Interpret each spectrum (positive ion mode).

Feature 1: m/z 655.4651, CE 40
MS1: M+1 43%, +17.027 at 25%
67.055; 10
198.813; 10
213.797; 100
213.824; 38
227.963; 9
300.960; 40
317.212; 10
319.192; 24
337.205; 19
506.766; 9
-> Low-mass fragments fit 67.055 C5H7+. It comes off at 11.0 min.

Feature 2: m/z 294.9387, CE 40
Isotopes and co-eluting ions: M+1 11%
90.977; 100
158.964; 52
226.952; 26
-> Likely inorganic or metal-containing ion. (p = 0.80). It comes off at 11.0 min.

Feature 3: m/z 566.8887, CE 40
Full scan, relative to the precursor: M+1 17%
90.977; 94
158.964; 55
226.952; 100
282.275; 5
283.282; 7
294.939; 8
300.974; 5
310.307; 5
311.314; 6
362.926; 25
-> Likely inorganic or metal-containing ion. (p = 0.80). It comes off at 11.0 min.

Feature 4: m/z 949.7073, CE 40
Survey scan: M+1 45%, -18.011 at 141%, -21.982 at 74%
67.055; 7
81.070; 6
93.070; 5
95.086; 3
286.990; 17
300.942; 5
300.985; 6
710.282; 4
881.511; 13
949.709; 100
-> Tentative composition C57H98NaO9+. It comes off at 11.0 min.

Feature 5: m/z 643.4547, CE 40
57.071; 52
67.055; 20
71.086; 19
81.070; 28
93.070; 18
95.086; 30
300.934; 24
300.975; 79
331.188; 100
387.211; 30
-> Tentative composition C37H64NaO7+. (p = 0.51) The spectrum may be mixed. It comes off at 11.0 min.
Peak assignments: m/z 57.071 C4H9+; m/z 67.055 C5H7+; m/z 71.086 C5H11+; m/z 81.070 C6H9+; m/z 93.070 C7H9+; m/z 95.086 C7H11+; m/z 331.188 C18H28NaO4+

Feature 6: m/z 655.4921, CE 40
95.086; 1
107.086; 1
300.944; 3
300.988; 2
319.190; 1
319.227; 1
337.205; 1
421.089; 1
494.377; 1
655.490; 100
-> Tentative composition C39H68NaO6+. A better scan would help confirm this. The spectrum may be mixed. It comes off at 11.0 min.

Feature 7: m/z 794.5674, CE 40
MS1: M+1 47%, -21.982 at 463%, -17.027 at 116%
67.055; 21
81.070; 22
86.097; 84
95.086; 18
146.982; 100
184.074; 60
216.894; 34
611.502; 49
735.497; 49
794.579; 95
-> Tentative composition C45H81NO8P+. Class: Glycerophospholipids. A better scan would help confirm this. (p = 0.88). It comes off at 11.0 min.
Peak assignments: m/z 67.055 C5H7+; m/z 81.070 C6H9+; m/z 86.097 C5H12N+; m/z 95.086 C7H11+; m/z 184.074 C5H15NO4P+; m/z 611.502 C33H72O7P+; m/z 735.497 C42H72O8P+ loss of C3H9N; m/z 794.579 C45H81NO8P+ (precursor)

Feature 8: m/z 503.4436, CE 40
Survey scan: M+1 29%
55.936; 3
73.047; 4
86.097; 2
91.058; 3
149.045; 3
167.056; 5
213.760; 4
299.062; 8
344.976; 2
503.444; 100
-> Likely siloxane background ion. (p = 0.95). It comes off at 11.0 min.

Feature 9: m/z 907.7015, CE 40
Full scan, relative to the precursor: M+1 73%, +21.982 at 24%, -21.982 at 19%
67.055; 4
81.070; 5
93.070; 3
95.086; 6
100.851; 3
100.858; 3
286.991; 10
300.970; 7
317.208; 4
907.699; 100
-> Low-mass fragments fit 95.086 C7H11+, 93.070 C7H9+, 81.070 C6H9+, 67.055 C5H7+. It comes off at 11.1 min.

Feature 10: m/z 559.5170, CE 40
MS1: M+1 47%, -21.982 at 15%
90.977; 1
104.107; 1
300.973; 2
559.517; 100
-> Likely inorganic or metal-containing ion. (p = 0.80). It comes off at 11.1 min.

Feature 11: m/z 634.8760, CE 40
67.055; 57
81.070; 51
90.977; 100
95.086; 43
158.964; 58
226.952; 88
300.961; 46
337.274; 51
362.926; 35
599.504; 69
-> Likely inorganic or metal-containing ion. A better scan would help confirm this. (p = 0.78) The spectrum may be mixed. It comes off at 11.1 min.

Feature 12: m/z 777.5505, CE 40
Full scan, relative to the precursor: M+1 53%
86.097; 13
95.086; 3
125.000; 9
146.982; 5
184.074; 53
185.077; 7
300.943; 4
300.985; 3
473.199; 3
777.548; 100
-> Low-mass fragments fit 95.086 C7H11+, 86.097 C5H12N+. It comes off at 11.1 min.

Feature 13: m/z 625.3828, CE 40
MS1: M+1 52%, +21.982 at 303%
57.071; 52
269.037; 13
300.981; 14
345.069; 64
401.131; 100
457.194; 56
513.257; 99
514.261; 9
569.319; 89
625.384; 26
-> Low-mass fragments fit 57.071 C4H9+. It comes off at 11.1 min.

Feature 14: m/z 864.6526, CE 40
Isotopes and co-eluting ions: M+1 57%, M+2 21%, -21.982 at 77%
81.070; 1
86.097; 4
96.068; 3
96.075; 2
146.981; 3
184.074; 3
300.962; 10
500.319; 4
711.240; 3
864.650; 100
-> Low-mass fragments fit 86.097 C5H12N+, 81.070 C6H9+. It comes off at 11.1 min.

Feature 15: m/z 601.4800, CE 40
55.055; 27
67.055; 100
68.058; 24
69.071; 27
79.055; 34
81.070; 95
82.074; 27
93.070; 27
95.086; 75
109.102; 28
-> Tentative composition C36H66NaO5+. The spectrum may be mixed. It comes off at 11.1 min.
Peak assignments: m/z 55.055 C4H7+; m/z 67.055 C5H7+; m/z 69.071 C5H9+; m/z 79.055 C6H7+; m/z 81.070 C6H9+; m/z 93.070 C7H9+; m/z 95.086 C7H11+; m/z 109.102 C8H13+

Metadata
Organism or sample type: Triticum aestivum
MS platform: Thermo Q Exactive HF-X Orbitrap
This injection: extract: 80% methanol; material: grain; method: positive polarity, C18; strain: Zhoumai 22; sample source: wheat grains; chromatography: Reversed phase; Thermo Hypersil GOLD C18 (100 x 2.1mm, 1.9um)
Project: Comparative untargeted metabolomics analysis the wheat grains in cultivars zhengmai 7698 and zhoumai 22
